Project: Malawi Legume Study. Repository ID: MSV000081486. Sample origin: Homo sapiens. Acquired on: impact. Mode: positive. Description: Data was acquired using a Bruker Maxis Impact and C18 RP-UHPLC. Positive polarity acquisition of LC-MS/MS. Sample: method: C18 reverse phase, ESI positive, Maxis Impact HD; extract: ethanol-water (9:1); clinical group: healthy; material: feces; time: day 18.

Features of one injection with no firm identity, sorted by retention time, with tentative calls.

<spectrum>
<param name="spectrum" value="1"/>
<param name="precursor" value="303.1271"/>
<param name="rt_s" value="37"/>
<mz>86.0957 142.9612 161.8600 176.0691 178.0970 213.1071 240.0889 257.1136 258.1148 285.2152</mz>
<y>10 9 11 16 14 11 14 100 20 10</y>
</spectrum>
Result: Small ions: 86.0957 C5H12N+.

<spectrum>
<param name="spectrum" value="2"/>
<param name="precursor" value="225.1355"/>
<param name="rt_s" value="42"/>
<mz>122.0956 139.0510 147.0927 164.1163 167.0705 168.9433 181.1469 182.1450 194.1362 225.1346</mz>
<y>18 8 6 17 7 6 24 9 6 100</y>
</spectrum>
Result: Tentative composition C10H17N4O2+. The call may need more than this one scan.

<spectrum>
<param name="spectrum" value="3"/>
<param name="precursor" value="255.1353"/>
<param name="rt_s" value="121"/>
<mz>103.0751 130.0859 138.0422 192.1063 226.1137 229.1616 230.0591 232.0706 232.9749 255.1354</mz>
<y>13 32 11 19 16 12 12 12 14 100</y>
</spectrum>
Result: Unknown.
